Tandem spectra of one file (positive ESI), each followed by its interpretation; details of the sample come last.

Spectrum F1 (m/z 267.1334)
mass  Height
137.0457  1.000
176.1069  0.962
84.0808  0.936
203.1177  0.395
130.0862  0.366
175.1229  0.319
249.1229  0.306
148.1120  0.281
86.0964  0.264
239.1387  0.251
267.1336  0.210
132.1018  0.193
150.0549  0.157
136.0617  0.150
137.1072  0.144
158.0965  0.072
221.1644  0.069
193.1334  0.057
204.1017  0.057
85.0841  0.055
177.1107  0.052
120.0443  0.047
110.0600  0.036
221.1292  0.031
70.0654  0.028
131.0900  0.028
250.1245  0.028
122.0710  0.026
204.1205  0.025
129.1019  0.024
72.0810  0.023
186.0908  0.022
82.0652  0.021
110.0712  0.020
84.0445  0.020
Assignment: Ion formula probably C13H19N2O4+. This spectrum alone may not be enough to confirm it. Observed at 0.4 min.
Candidates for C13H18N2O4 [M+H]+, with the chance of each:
- CC(=O)NC(CCCCn1cccc1C=O)C(=O)O (in silico): 0.12
- none of these: 0.88
Peak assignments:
- 84.0808 C5H10N+
- 86.0964 C5H12N+
- 120.0443 C7H6NO+
- 130.0862 C6H12NO2+
- 132.1018 C6H14NO2+
- 137.1072 C8H13N2+
- 148.1120 C10H14N+
- 150.0549 C8H8NO2+
- 158.0965 C11H12N+
- 175.1229 C11H15N2+ loss of C2H4O4
- 176.1069 C11H14NO+ loss of C2H5NO3
- 193.1334 C11H17N2O+ loss of C2H2O3
- 203.1177 C12H15N2O+ loss of CH2O2 + H2O
- 204.1017 C12H14NO2+ loss of CH5NO2
- 239.1387 C12H19N2O3+ loss of CO
- 249.1229 C13H17N2O3+ loss of H2O
- 267.1336 precursor

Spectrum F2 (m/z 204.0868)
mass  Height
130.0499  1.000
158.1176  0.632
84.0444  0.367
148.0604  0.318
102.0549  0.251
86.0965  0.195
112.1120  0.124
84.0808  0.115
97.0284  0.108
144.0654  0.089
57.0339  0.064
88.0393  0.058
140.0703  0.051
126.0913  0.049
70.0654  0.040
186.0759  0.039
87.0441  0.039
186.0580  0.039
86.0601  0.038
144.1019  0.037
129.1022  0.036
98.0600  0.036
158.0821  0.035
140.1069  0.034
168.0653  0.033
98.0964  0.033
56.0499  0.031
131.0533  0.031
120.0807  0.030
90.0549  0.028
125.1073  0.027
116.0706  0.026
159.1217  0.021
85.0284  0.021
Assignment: [M+H]+ of C8H13NO5; a weak lead is 2-(propanoylamino)pentanedioic acid, CCC(=O)NC(CCC(=O)O)C(=O)O or something close to it. Observed at 0.4 min.
Candidates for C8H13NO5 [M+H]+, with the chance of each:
- 2-(propanoylamino)pentanedioic acid, CCC(=O)NC(CCC(=O)O)C(=O)O: 0.42
- none of these: 0.58
Peak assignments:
- 57.0339 C3H5O+
- 70.0654 C4H8N+
- 84.0444 C4H6NO+
- 84.0808 C5H10N+
- 86.0965 C5H12N+
- 88.0393 C3H6NO2+
- 97.0284 C5H5O2+
- 102.0549 C4H8NO2+
- 126.0913 C7H12NO+ loss of CH2O4
- 130.0499 C5H8NO3+ loss of C3H6O2
- 140.0703 C7H10NO2+ loss of CH2O2 + H2O
- 144.0654 C6H10NO3+ loss of C2H4O2
- 148.0604 C5H10NO4+ loss of C3H4O

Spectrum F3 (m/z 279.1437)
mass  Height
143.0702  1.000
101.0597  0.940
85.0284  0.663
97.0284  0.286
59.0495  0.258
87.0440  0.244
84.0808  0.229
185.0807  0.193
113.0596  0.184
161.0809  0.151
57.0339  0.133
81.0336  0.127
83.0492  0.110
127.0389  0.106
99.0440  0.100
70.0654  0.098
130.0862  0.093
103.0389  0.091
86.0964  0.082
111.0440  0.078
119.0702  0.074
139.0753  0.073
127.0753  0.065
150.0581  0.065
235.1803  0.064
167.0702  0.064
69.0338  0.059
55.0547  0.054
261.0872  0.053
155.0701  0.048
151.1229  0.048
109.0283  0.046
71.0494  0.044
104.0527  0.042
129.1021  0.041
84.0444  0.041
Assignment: By mass alone: 119.0702 C5H11O3+, 103.0389 C4H7O3+, 87.0440 C4H7O2+, 86.0964 C5H12N+, 85.0284 C4H5O2+, 84.0808 C5H10N+, 70.0654 C4H8N+, 69.0338 C4H5O+, 59.0495 C3H7O+, 57.0339 C3H5O+, 55.0547 C4H7+. Possible markers: 84.0808 (lysine or pipecolate immonium). No confident formula. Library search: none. Observed at 0.4 min.

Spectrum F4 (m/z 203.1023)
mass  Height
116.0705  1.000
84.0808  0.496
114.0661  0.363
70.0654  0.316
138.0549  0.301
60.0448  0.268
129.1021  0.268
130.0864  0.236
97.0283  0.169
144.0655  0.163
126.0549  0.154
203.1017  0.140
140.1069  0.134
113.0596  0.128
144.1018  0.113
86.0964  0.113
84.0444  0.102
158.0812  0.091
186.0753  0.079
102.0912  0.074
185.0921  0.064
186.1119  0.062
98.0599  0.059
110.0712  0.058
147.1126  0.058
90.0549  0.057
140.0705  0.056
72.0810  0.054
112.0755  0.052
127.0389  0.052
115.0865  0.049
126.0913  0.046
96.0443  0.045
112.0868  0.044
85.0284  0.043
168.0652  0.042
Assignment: [M+H]+ of C8H14N2O4; a weak lead is Ser-Pro, NC(CO)C(=O)N1CCCC1C(=O)O or something close to it. Observed at 0.3 min.
Candidates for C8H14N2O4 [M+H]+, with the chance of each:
- Ser-Pro, NC(CO)C(=O)N1CCCC1C(=O)O: 0.63
- none of these: 0.37
Peak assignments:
- 60.0448 C2H6NO+
- 70.0654 C4H8N+
- 72.0810 C4H10N+
- 84.0444 C4H6NO+
- 84.0808 C5H10N+
- 85.0284 C4H5O2+
- 86.0964 C5H12N+
- 90.0549 C3H8NO2+
- 96.0443 C5H6NO+
- 97.0283 C5H5O2+
- 98.0599 C5H8NO+
- 102.0912 C5H12NO+
- 112.0755 C6H10NO+ loss of C2H5NO3
- 113.0596 C6H9O2+ loss of C2H6N2O2
- 115.0865 C5H11N2O+ loss of C3H4O3
- 116.0705 C5H10NO2+ loss of C3H5NO2
- 126.0549 C6H8NO2+ loss of C2H7NO2
- 126.0913 C7H12NO+ loss of CH3NO3
- 127.0389 C6H7O3+ loss of C2H8N2O
- 129.1021 C6H13N2O+ loss of C2H2O3
- 130.0864 C6H12NO2+ loss of C2H3NO2
- 138.0549 C7H8NO2+ loss of CH7NO2
- 140.0705 C7H10NO2+ loss of CH5NO2
- 144.0655 C6H10NO3+ loss of C2H5NO
- 144.1018 C7H14NO2+ loss of CHNO2
- 147.1126 C6H15N2O2+ loss of C2O2
- 158.0812 C7H12NO3+ loss of CH3NO
- 168.0652 C8H10NO3+ loss of H2O + NH3
- 185.0921 C8H13N2O3+ loss of H2O
- 186.0753 C8H12NO4+ loss of NH3
- 203.1017 precursor

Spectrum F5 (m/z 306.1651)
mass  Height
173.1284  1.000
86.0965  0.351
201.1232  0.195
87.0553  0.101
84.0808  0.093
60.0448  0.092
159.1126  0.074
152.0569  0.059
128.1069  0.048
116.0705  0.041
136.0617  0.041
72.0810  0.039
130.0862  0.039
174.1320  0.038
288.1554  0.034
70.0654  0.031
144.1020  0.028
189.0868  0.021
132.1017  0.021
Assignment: Likely formula C12H23N3O6 ([M+H]+, ion C12H24N3O6+). Observed at 0.4 min.
Candidates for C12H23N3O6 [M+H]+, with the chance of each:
- Ser-Leu-Ser, CC(C)CC(NC(=O)C(N)CO)C(=O)NC(CO)C(=O)O: 0.16
- Ser-Ile-Ser, CCC(C)C(NC(=O)C(N)CO)C(=O)NC(CO)C(=O)O: 0.04
- none of these: 0.80
Peak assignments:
- 60.0448 C2H6NO+
- 84.0808 C5H10N+
- 86.0965 C5H12N+
- 87.0553 C3H7N2O+
- 116.0705 C5H10NO2+
- 128.1069 C7H14NO+
- 159.1126 C7H15N2O2+
- 173.1284 C8H17N2O2+
- 201.1232 C9H17N2O3+

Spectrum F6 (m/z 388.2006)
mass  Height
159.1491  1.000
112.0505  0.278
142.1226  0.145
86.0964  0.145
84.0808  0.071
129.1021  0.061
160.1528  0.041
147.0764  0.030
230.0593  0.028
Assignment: By mass alone: 86.0964 C5H12N+, 84.0808 C5H10N+. No confident formula. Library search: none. Observed at 0.4 min.

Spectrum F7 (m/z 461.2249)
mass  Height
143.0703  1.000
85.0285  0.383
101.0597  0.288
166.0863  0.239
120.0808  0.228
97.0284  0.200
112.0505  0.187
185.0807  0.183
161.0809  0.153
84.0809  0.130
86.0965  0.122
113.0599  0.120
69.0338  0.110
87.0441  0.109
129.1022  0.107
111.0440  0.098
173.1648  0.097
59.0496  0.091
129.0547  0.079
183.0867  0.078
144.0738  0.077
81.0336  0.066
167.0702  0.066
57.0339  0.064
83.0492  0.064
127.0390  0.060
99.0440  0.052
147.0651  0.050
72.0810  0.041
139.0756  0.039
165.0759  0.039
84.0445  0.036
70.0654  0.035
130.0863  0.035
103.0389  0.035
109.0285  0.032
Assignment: By mass alone: 120.0808 C8H10N+, 113.0599 C6H9O2+, 87.0441 C4H7O2+, 86.0965 C5H12N+, 85.0285 C4H5O2+, 84.0809 C5H10N+, 69.0338 C4H5O+, 59.0496 C3H7O+, 57.0339 C3H5O+. Possible markers: 120.0808 (phenylalanine immonium). No confident formula. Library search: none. Observed at 0.5 min.

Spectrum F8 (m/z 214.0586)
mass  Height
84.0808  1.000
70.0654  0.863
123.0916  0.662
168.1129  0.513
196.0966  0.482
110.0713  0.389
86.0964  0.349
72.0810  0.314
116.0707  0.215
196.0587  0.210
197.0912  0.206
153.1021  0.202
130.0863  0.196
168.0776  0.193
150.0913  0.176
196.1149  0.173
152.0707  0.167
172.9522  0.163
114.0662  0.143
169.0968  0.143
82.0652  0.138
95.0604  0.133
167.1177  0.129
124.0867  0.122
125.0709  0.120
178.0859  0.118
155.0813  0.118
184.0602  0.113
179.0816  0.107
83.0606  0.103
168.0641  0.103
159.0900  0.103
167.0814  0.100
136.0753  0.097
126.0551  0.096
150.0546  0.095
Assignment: Ion formula probably C6H13KN3O3+. Observed at 0.3 min.
Candidates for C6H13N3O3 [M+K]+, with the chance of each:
- Citrulline, NC(=O)NCCCC(N)C(=O)O: 0.27
- none of these: 0.73
Peak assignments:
- 70.0654 C4H8N+
- 72.0810 C4H10N+
- 82.0652 C5H8N+
- 83.0606 C4H7N2+
- 84.0808 C5H10N+
- 86.0964 C5H12N+
- 95.0604 C5H7N2+
- 110.0713 C5H8N3+
- 114.0662 C4H8N3O+ loss of C2H5KO2
- 116.0707 C5H10NO2+ loss of CH3KN2O
- 124.0867 C6H10N3+ loss of H3KO3
- 125.0709 C6H9N2O+ loss of H4KNO2
- 126.0551 C6H8NO2+ loss of H5KN2O
- 130.0863 C6H12NO2+ loss of HKN2O

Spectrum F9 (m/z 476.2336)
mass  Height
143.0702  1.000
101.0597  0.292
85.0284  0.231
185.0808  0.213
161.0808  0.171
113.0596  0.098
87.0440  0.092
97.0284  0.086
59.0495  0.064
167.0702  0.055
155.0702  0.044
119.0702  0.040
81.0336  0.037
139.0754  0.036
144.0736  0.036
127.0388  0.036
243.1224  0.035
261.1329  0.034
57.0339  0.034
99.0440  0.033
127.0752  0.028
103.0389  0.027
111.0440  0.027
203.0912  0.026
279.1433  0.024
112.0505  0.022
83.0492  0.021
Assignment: Likely formula C18H34O13 ([M+NH4]+, ion C18H38NO13+). Observed at 0.4 min.
Peak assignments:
- 59.0495 C3H7O+
- 85.0284 C4H5O2+
- 87.0440 C4H7O2+
- 97.0284 C5H5O2+
- 101.0597 C5H9O2+
- 113.0596 C6H9O2+
- 143.0702 C7H11O3+
- 155.0702 C8H11O3+
- 161.0808 C7H13O4+
- 167.0702 C9H11O3+
- 185.0808 C9H13O4+

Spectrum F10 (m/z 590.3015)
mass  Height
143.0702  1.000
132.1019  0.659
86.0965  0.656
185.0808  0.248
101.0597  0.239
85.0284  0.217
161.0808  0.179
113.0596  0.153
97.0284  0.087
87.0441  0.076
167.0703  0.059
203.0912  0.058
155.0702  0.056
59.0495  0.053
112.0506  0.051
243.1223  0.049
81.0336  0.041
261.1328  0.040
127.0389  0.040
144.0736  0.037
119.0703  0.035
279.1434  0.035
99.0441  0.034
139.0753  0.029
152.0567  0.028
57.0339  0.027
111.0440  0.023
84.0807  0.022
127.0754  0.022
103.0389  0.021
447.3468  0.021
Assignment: By mass alone: 87.0441 C4H7O2+, 86.0965 C5H12N+, 85.0284 C4H5O2+, 59.0495 C3H7O+. Possible markers: 86.0965 (leucine or isoleucine immonium). Formula candidates: C24H48NO15+ (95% of fragment height). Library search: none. Observed at 0.4 min.

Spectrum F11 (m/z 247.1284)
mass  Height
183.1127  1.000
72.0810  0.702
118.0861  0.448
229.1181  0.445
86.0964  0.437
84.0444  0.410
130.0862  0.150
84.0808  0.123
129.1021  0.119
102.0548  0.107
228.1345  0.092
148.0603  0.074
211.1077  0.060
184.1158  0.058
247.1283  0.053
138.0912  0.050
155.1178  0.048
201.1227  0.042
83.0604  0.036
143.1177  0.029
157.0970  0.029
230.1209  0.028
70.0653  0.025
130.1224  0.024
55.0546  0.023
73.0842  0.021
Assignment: [M+H]+ of C10H18N2O5; a weak lead is H-glu-val-oh, CC(C)C(NC(=O)C(N)CCC(=O)O)C(=O)O or something close to it. Observed at 0.4 min.
Candidates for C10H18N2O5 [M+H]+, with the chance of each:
- H-glu-val-oh, CC(C)C(NC(=O)C(N)CCC(=O)O)C(=O)O: 0.63
- gamma-glutamylvaline, CC(C)C(NC(=O)CCC(N)C(=O)O)C(=O)O: 0.04
- none of these: 0.33
Peak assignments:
- 72.0810 C4H10N+
- 84.0444 C4H6NO+
- 84.0808 C5H10N+
- 86.0964 C5H12N+
- 102.0548 C4H8NO2+
- 118.0861 C5H12NO2+
- 129.1021 C6H13N2O+
- 130.0862 C6H12NO2+
- 138.0912 C8H12NO+
- 148.0603 C5H10NO4+ loss of C5H9NO
- 155.1178 C8H15N2O+ loss of C2H4O4
- 183.1127 C9H15N2O2+ loss of CH2O2 + H2O
- 201.1227 C9H17N2O3+ loss of CH2O2
- 211.1077 C10H15N2O3+ loss of 2 H2O
- 229.1181 C10H17N2O4+ loss of H2O
- 247.1283 precursor

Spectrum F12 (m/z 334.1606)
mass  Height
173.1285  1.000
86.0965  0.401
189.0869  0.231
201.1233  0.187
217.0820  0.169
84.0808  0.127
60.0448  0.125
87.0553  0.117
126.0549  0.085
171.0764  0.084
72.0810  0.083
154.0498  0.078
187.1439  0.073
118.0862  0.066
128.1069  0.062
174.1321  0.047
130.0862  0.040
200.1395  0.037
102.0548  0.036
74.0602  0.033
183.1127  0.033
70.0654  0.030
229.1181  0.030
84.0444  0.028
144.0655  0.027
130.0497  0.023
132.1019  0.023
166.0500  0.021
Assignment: Likely formula C13H23N3O7 ([M+H]+, ion C13H24N3O7+). Observed at 0.4 min.
Candidates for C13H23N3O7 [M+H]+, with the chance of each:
- Ser-Leu-Asp, CC(C)CC(NC(=O)C(N)CO)C(=O)NC(CC(=O)O)C(=O)O: 0.11
- Ser-Ile-Asp, CCC(C)C(NC(=O)C(N)CO)C(=O)NC(CC(=O)O)C(=O)O: 0.03
- none of these: 0.86
Peak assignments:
- 60.0448 C2H6NO+
- 72.0810 C4H10N+
- 84.0808 C5H10N+
- 86.0965 C5H12N+
- 87.0553 C3H7N2O+
- 118.0862 C5H12NO2+
- 126.0549 C6H8NO2+
- 128.1069 C7H14NO+
- 154.0498 C7H8NO3+
- 171.0764 C7H11N2O3+
- 173.1285 C8H17N2O2+
- 187.1439 C9H19N2O2+
- 189.0869 C7H13N2O4+
- 201.1233 C9H17N2O3+
- 217.0820 C8H13N2O5+

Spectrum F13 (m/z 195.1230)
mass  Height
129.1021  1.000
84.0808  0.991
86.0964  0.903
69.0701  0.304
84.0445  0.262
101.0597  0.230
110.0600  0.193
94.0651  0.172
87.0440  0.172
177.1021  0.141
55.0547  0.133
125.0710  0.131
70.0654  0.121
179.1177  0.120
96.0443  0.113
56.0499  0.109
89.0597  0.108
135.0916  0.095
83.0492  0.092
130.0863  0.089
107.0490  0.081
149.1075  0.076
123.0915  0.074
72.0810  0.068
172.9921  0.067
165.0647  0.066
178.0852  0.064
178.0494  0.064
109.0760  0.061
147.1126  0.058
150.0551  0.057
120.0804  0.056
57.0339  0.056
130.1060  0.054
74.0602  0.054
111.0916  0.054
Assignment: By mass alone: 149.1075 C9H13N2+, 147.1126 C6H15N2O2+, 135.0916 C8H11N2+, 123.0915 C7H11N2+, 120.0804 C8H10N+, 111.0916 C6H11N2+, 109.0760 C6H9N2+, 94.0651 C6H8N+, 89.0597 C4H9O2+, 86.0964 C5H12N+, 84.0808 C5H10N+, 84.0445 C4H6NO+, 74.0602 C3H8NO+, 72.0810 C4H10N+, 70.0654 C4H8N+, 56.0499 C3H6N+. Possible markers: 86.0964 (leucine or isoleucine immonium), 84.0808 (lysine or pipecolate immonium), 84.0445 (glutamate or glutamine fragment). Formula candidates: C9H15N4O+ (76% of fragment height). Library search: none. Observed at 0.4 min.

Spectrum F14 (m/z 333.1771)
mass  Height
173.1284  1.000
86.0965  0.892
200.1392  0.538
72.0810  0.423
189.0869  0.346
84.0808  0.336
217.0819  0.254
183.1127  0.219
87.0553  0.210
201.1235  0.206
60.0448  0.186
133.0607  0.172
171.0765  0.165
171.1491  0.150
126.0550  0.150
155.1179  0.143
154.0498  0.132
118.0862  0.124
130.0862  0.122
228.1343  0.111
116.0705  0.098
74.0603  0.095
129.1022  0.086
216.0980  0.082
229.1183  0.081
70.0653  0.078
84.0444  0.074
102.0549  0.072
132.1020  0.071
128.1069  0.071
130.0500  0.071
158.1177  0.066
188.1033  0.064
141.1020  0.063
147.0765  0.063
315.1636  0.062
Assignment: Likely formula C13H24N4O6 ([M+H]+, ion C13H25N4O6+). This scan alone may not settle the call. Observed at 0.4 min.
Peak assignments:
- 60.0448 C2H6NO+
- 70.0653 C4H8N+
- 72.0810 C4H10N+
- 74.0603 C3H8NO+
- 84.0444 C4H6NO+
- 84.0808 C5H10N+
- 86.0965 C5H12N+
- 87.0553 C3H7N2O+
- 102.0549 C4H8NO2+
- 116.0705 C5H10NO2+
- 118.0862 C5H12NO2+
- 126.0550 C6H8NO2+
- 128.1069 C7H14NO+
- 129.1022 C6H13N2O+
- 130.0500 C5H8NO3+
- 130.0862 C6H12NO2+
- 132.1020 C6H14NO2+
- 133.0607 C4H9N2O3+
- 141.1020 C7H13N2O+
- 147.0765 C5H11N2O3+
- 154.0498 C7H8NO3+
- 155.1179 C8H15N2O+
- 158.1177 C8H16NO2+
- 171.0765 C7H11N2O3+
- 171.1491 C9H19N2O+
- 173.1284 C8H17N2O2+
- 183.1127 C9H15N2O2+
- 188.1033 C7H14N3O3+
- 189.0869 C7H13N2O4+
- 200.1392 C9H18N3O2+
- 201.1235 C9H17N2O3+
- 216.0980 C8H14N3O4+
- 217.0819 C8H13N2O5+
- 228.1343 C10H18N3O3+
- 229.1183 C10H17N2O4+

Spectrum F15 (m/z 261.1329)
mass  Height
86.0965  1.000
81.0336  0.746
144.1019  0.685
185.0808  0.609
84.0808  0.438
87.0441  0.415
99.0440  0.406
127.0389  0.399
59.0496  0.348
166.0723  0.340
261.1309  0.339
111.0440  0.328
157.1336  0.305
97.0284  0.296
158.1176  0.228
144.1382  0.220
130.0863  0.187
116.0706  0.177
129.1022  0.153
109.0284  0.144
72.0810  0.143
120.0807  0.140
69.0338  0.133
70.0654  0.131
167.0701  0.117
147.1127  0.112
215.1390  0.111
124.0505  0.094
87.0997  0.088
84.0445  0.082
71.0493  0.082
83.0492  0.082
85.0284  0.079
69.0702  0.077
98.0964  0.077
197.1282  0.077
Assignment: By mass alone: 120.0807 C8H10N+, 116.0706 C5H10NO2+, 98.0964 C6H12N+, 87.0441 C4H7O2+, 86.0965 C5H12N+, 85.0284 C4H5O2+, 84.0808 C5H10N+, 84.0445 C4H6NO+, 72.0810 C4H10N+, 71.0493 C4H7O+, 70.0654 C4H8N+, 69.0702 C5H9+, 69.0338 C4H5O+, 59.0496 C3H7O+. Possible markers: 86.0965 (leucine or isoleucine immonium), 84.0808 (lysine or pipecolate immonium). No confident formula. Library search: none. Observed at 0.5 min.

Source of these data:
Organism: Homo sapiens
Acquired on: Q Exactive
Sample: material: stool; method: C18 RP UHPLC positive, Q Exactive; treatment: stored dry (no buffer)
Project: Neurogerm Core buffer-stored samples.
